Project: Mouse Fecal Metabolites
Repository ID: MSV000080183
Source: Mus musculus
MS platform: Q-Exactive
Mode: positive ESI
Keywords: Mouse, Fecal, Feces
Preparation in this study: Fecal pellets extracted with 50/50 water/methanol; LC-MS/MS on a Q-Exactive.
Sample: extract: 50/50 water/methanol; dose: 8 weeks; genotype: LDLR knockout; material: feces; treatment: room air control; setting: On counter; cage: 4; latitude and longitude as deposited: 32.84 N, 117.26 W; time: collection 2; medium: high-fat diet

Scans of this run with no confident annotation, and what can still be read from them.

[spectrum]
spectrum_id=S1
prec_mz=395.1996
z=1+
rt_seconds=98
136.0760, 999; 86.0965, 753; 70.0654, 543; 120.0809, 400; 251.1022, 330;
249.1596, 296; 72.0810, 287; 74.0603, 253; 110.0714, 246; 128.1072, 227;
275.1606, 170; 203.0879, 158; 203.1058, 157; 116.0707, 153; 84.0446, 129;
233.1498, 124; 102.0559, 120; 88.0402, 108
Small ions: 120.0809 C8H10N+, 116.0707 C5H10NO2+, 102.0559 C4H8NO2+, 88.0402 C3H6NO2+, 86.0965 C5H12N+, 84.0446 C4H6NO+, 74.0603 C3H8NO+, 72.0810 C4H10N+, 70.0654 C4H8N+. No confident formula. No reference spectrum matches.

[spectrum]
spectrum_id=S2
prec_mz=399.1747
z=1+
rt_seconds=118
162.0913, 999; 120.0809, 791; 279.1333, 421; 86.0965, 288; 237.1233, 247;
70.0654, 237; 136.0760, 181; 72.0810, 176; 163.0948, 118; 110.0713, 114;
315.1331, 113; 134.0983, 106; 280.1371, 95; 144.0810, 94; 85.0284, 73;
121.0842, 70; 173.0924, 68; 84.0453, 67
Ion C18H27N2O8+, likely [M+H]+ of C18H26N2O8; structure open. (p = 0.89).
Peak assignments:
70.0654 = C4H8N+
72.0810 = C4H10N+
84.0453 = C4H6NO+
85.0284 = C4H5O2+
86.0965 = C5H12N+
120.0809 = C8H10N+
136.0760 = C8H10NO+
144.0810 = C10H10N+
162.0913 = C10H12NO+
173.0924 = C7H13N2O3+
237.1233 = C12H17N2O3+
279.1333 = C14H19N2O4+
315.1331 = C17H19N2O4+ (CH8O4 lost)

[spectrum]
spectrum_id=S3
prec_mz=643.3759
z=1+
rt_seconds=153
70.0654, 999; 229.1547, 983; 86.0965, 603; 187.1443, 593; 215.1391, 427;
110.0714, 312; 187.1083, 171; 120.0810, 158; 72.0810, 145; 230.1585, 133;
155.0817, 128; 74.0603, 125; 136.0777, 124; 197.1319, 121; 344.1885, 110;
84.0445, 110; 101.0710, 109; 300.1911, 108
Small ions: 120.0810 C8H10N+, 101.0710 C4H9N2O+, 86.0965 C5H12N+, 84.0445 C4H6NO+, 74.0603 C3H8NO+, 72.0810 C4H10N+, 70.0654 C4H8N+. No confident formula. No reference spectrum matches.

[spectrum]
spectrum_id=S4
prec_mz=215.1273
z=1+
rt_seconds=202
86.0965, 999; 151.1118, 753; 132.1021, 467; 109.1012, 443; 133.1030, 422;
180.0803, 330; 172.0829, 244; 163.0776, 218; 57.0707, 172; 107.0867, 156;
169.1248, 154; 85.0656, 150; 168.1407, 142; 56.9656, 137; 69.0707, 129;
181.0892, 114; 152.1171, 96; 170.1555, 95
Mass differences fit CH2O2 + H2O to 151.1118. Small ions: 109.1012 C8H13+, 107.0867 C8H11+, 86.0965 C5H12N+, 85.0656 C5H9O+, 69.0707 C5H9+, 57.0707 C4H9+. No confident formula. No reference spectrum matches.

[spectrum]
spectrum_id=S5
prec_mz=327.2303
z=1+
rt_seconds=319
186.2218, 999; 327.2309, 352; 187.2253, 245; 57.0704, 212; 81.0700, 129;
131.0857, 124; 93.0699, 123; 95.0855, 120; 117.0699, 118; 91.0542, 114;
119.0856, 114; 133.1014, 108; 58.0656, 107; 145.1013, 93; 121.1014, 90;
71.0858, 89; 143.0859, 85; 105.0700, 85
Tentative composition C20H32NaO2+.
